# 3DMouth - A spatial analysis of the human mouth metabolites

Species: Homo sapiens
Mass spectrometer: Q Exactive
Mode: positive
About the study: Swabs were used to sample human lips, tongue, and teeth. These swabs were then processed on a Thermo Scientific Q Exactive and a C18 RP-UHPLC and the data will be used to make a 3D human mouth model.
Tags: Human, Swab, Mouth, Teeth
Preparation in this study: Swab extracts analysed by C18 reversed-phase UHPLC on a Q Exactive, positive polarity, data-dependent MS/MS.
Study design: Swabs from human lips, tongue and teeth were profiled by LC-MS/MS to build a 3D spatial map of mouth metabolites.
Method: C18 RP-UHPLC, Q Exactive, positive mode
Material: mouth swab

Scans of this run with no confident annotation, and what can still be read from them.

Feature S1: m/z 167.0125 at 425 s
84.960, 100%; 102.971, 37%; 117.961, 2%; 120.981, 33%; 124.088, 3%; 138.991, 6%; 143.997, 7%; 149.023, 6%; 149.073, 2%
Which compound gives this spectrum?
Reads as inorganic or metal-containing ion.

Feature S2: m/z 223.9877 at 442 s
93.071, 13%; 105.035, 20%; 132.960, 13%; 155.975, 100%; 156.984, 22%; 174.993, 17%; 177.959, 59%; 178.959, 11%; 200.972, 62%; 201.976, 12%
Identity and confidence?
Reads as inorganic or metal-containing ion.

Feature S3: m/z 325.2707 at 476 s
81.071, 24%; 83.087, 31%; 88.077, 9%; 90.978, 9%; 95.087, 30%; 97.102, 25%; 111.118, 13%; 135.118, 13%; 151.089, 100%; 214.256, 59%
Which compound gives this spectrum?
Best ion formula, uncertain: C20H37O3+. A better scan would help confirm this.

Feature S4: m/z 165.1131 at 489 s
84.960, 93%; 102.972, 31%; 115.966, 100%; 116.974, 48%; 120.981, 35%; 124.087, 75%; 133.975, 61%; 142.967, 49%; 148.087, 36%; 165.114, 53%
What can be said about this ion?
Composition C8H13N4+; not identified further. A better scan would help confirm this. Much of the strong signal is not assigned to this ion.

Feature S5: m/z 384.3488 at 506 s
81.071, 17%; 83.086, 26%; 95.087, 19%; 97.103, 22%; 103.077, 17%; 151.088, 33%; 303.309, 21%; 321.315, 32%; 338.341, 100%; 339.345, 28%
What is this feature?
Ion C23H46NO3+, likely [M+H]+ of C23H45NO3; structure open.
Assigned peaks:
- 81.071 = C6H9+
- 83.086 = C6H11+
- 95.087 = C7H11+
- 97.103 = C7H13+
- 103.077 = C5H11O2+
- 303.309 = C22H39+ (CH7NO3 lost)
- 321.315 = C22H41O+ (CH5NO2 lost)
- 338.341 = C22H44NO+ (CH2O2 lost)

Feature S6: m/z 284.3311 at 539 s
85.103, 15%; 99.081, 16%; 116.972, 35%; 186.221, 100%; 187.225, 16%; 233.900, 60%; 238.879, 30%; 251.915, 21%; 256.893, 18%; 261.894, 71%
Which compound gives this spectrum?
Fragments with one fitting formula: 85.103 C6H13+.

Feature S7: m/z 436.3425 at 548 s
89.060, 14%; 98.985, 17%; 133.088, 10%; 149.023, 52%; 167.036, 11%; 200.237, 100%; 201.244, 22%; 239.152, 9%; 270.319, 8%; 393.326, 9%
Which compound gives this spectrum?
Composition C26H46NO4+; not identified further. A better scan would help confirm this.
Assigned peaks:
- 149.023 = C8H5O3+
- 167.036 = C8H7O4+
- 200.237 = C13H30N+
- 270.319 = C18H40N+

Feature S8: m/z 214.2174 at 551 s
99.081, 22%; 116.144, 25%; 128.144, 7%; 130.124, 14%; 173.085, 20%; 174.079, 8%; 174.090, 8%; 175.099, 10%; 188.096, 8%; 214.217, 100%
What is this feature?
Ion C13H28NO+, likely [M+H]+ of C13H27NO; structure open.

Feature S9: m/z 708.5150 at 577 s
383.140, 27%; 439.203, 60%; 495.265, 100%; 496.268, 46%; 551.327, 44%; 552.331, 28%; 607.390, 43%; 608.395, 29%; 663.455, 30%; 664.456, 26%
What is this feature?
Formula candidates: C37H75NO9P+, score 0.19.

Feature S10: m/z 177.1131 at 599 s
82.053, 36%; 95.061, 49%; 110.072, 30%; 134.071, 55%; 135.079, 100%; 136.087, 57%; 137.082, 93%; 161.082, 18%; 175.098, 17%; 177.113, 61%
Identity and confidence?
Best ion formula, uncertain: C7H14N4Na+. Another ion of the same compound would help confirm this.
Assigned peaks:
- 95.061 = C5H7N2+ (C2H7N2Na lost)
- 110.072 = C5H8N3+ (C2H6NNa lost)
- 134.071 = C5H9N3Na+ (C2H5N lost)
- 136.087 = C7H10N3+ (H4NNa lost)
- 161.082 = C6H10N4Na+ (CH4 lost)
- 177.113 = precursor

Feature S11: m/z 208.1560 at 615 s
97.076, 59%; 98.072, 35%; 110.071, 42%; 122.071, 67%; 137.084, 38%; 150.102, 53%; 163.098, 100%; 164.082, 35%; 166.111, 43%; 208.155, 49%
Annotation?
Best ion formula, uncertain: C10H18N5+.
Assigned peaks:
- 97.076 = C5H9N2+
- 98.072 = C4H8N3+
- 110.071 = C5H8N3+ (C5H10N2 lost)
- 122.071 = C6H8N3+ (C4H10N2 lost)
- 137.084 = C6H9N4+ (C4H9N lost)
- 150.102 = C8H12N3+ (C2H6N2 lost)
- 163.098 = C8H11N4+ (C2H7N lost)
- 166.111 = C7H12N5+ (C3H6 lost)
- 208.155 = precursor

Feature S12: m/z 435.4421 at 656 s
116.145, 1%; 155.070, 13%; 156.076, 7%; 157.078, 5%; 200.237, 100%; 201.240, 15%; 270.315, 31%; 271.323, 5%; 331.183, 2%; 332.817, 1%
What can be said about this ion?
Formula candidates: C27H55N4+, score 0.11.

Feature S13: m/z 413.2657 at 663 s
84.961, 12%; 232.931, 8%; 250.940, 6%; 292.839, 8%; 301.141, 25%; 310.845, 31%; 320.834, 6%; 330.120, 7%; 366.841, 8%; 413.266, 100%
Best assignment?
Best ion formula, uncertain: C24H38NaO4+. A better scan would help confirm this.
